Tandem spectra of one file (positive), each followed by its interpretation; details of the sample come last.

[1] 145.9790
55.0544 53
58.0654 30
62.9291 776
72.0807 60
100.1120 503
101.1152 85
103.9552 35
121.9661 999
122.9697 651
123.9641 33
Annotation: Likely inorganic or metal-containing ion. RT 570 s.

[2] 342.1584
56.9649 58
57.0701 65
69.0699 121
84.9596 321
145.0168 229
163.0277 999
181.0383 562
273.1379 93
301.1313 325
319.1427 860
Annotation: Likely metal adduct ion. RT 408 s.

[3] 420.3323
57.0700 363 C4H9+
71.0854 106 C5H11+
73.0282 59 C3H5O2+
85.1010 49 C6H13+
149.0231 120
150.0272 34
171.1377 999 C10H19O2+
Annotation: Likely Triethylene glycol bis(2-ethylhexanoate), CCCCC(CC)C(=O)OCCOCCOCCOC(=O)C(CC)CCCC (C22H42O6, [M+NH4]+). RT 520 s.
Candidates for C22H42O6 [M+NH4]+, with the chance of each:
  Triethylene glycol bis(2-ethylhexanoate), CCCCC(CC)C(=O)OCCOCCOCCOC(=O)C(CC)CCCC: 0.75
  not listed: 0.25

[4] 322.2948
57.0701 548 C4H9+
59.0494 71 C3H7O+
71.0855 410 C5H11+
85.1011 272 C6H13+
89.0596 999
99.1165 66 C7H15+
107.0702 61 C4H11O3+
133.0857 248
151.0964 599 C6H15O4+ (loss of C11H25N)
305.2682 322 C17H37O4+ (loss of NH3)
Annotation: Likely 2-[2-(2-undecoxyethoxy)ethoxy]ethanol, CCCCCCCCCCCOCCOCCOCCO or a close isomer (C17H36O4, [M+NH4]+). RT 477 s.
Candidates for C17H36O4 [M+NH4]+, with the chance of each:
  2-[2-(2-undecoxyethoxy)ethoxy]ethanol, CCCCCCCCCCCOCCOCCOCCO: 0.72
  not listed: 0.28

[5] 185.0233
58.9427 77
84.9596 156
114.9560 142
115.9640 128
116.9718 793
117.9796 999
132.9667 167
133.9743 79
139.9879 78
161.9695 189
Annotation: Likely inorganic or metal-containing ion. RT 444 s.

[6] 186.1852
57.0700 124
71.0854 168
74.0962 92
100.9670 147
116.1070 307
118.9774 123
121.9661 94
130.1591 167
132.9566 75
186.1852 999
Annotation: C11H24NO+; most likely C11H23NO as [M+H]+. No structure assigned. RT 404 s.

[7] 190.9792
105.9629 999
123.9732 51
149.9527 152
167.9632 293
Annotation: Likely inorganic or metal-containing ion. RT 476 s.

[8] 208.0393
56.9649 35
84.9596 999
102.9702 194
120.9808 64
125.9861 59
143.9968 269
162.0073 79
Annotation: Probably not a sample metabolite as such: calcium adduct ion, CaC7H10N3O2+. RT 488 s.

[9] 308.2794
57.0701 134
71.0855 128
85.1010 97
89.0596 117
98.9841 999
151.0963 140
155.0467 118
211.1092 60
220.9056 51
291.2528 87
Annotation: C16H38NO4+; most likely C16H34O4 as [M+NH4]+. No structure assigned. Some main peaks are unassigned, so the spectrum may be mixed. RT 442 s.

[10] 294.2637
57.0701 296 C4H9+
71.0855 542 C5H11+
85.1014 265 C6H13+
87.0974 55
89.0596 999
107.0707 114 C4H11O3+ (loss of C11H25NO)
118.0352 51
133.0864 196
151.0964 640 C6H15O4+ (loss of C9H21N)
277.2379 483 C15H33O4+ (loss of NH3)
Annotation: Tentatively 2-[2-(2-nonoxyethoxy)ethoxy]ethanol, CCCCCCCCCOCCOCCOCCO (C15H32O4, [M+NH4]+). Class: Organooxygen compounds. RT 433 s.
Candidates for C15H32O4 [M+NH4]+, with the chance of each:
  2-[2-(2-nonoxyethoxy)ethoxy]ethanol, CCCCCCCCCOCCOCCOCCO: 0.52
  2-[2-[2-(7-methyloctoxy)ethoxy]ethoxy]ethanol, CC(C)CCCCCCOCCOCCOCCO: 0.03
  not listed: 0.45

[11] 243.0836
81.0696 32
95.0854 66 C7H11+ (loss of C8H4OS)
114.9562 46
132.9668 49
178.9592 57
211.0571 293 C14H11S+ (loss of CH4O)
225.0723 42 C15H13S+ (loss of H2O)
226.0806 999 C15H14S+•
243.0835 756 C15H15OS+ (precursor)
Annotation: C15H15OS+; most likely C15H14OS as [M+H]+. No structure assigned. RT 377 s.
Candidates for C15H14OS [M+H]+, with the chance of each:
  9,9-dimethylthioxanthene 10-oxide, CC1(C)c2ccccc2S(=O)c2ccccc21: 0.10
  2,7-dimethyl-9H-thioxanthene 10-oxide, Cc1ccc2c(c1)Cc1cc(C)ccc1S2=O: 0.07
  2-ethyl-8-methyldibenzothiophene 5-oxide, CCc1ccc2c(c1)-c1cc(C)ccc1S2=O: 0.04
  1,2-dimethyl-9H-thioxanthene 10-oxide, Cc1ccc2c(c1C)Cc1ccccc1S2=O: 0.04
  not listed: 0.75

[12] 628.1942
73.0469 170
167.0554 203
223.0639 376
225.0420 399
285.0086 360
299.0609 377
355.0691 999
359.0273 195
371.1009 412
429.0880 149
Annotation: Likely siloxane background ion. RT 557 s.

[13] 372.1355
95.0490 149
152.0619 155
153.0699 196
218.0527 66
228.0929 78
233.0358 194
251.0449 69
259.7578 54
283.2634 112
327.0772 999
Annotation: Precursor loses C2H7N to 327.0772. By mass alone: 95.0490 C6H7O+. Formula candidates: C19H19FN3O4+ 0.46; C21H23ClNO3+ 0.17. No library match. RT 434 s.

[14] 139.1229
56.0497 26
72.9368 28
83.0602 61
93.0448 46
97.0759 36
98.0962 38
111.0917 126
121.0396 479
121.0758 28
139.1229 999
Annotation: The ion is C8H15N2+. A better scan would help confirm this. RT 537 s.

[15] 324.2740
57.0701 137 C4H9+
59.0493 999 C3H7O+
115.1117 182 C7H15O+
117.0909 44 C6H13O2+
173.1534 183 C10H21O2+ (loss of C6H17NO3)
307.2474 125 C16H35O5+ (loss of NH3)
Annotation: C16H38NO5+; most likely C16H34O5 as [M+NH4]+. No structure assigned. Class: Organooxygen compounds. RT 401 s.
Candidates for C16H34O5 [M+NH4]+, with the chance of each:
  CCCCOCC(C)OCC(C)OCC(C)OCC(C)O: 0.30
  3-[3-[3-(3-butoxypropoxy)propoxy]propoxy]propan-1-ol, CCCCOCCCOCCCOCCCOCCCO: 0.21
  2-[2-[2-(2-butoxypropoxy)propoxy]propoxy]propan-1-ol, CCCCOC(C)COC(C)COC(C)COC(C)CO: 0.07
  not listed: 0.42

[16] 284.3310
57.0702 100 C4H9+
58.0655 83 C3H8N+
60.0809 339 C3H10N+
61.9700 40
73.0288 46
75.0235 48
99.0440 86
284.3309 999 C19H42N+ (precursor)
Annotation: Likely cetrimonium, CCCCCCCCCCCCCCCC[N+](C)(C)C or a close isomer (C19H42N, [M]+). RT 532 s.
Candidates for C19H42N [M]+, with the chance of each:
  cetrimonium, CCCCCCCCCCCCCCCC[N+](C)(C)C: 0.77
  not listed: 0.23

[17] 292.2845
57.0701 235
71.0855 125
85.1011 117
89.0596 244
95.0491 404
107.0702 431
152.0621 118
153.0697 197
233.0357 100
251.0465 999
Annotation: Tentative composition C16H38NO3+. RT 497 s.

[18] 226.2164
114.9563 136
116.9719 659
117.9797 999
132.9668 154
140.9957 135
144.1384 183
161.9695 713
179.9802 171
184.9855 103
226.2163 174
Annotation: Tentative composition C14H28NO+. This ion alone may not settle the call. Some main peaks are unassigned, so the spectrum may be mixed. RT 427 s.

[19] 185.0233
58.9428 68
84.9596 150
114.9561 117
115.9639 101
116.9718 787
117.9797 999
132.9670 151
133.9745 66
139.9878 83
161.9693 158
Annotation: Likely inorganic or metal-containing ion. RT 473 s.

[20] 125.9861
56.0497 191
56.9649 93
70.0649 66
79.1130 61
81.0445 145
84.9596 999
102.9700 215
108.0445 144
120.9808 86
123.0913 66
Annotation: Probably not a sample metabolite as such: calcium adduct ion, CaC3H4NO2+. RT 447 s.

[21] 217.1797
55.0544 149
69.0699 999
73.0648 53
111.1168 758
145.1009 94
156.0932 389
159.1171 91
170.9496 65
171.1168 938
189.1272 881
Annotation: C12H25O3+; most likely C12H24O3 as [M+H]+. No structure assigned. RT 409 s.

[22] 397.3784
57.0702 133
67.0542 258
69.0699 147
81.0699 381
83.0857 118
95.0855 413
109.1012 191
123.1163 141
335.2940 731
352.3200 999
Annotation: Precursor loses C2H7N to 352.3200. By mass alone: 123.1163 C9H15+, 109.1012 C8H13+, 95.0855 C7H11+, 83.0857 C6H11+, 81.0699 C6H9+, 69.0699 C5H9+, 67.0542 C5H7+, 57.0702 C4H9+. Formula candidates: C24H49N2O2+ 0.45. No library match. RT 498 s.

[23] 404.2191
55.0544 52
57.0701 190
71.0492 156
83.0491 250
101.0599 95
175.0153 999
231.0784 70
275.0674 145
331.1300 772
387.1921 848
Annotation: Likely metal adduct ion. RT 400 s.

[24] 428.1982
91.0644 130
95.0495 98 C6H7O+
121.9662 88
153.0698 130 C12H9+
233.0361 150 C12H10O3P+ (loss of C12H21NO)
251.0465 159 C12H12O4P+ (loss of C12H19N)
311.2947 82
327.0778 999 C18H16O4P+ (loss of C6H15N)
369.1249 385 C21H22O4P+ (loss of C3H9N)
411.1718 600 C24H28O4P+ (loss of NH3)
Annotation: C24H31NO4P+; most likely C24H27O4P as [M+NH4]+. No structure assigned. Class: Organic phosphoric acids and derivatives. RT 512 s.
Candidates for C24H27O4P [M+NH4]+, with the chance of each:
  Bis(2-isopropylphenyl) phenyl phosphate, CC(C)c1ccccc1OP(=O)(Oc1ccccc1)Oc1ccccc1C(C)C: 0.21
  phenyl bis(4-propan-2-ylphenyl) phosphate, CC(C)c1ccc(OP(=O)(Oc2ccccc2)Oc2ccc(C(C)C)cc2)cc1: 0.05
  not listed: 0.74

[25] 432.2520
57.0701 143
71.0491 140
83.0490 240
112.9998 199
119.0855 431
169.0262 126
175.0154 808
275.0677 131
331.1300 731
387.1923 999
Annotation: By mass alone: 119.0855 C9H11+, 83.0490 C5H7O+, 71.0491 C4H7O+, 57.0701 C4H9+. No confident formula. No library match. RT 399 s.

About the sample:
Mass spectrometer: Q Exactive
Run type: blank
Dataset: BAAT knockout mouse metabolome
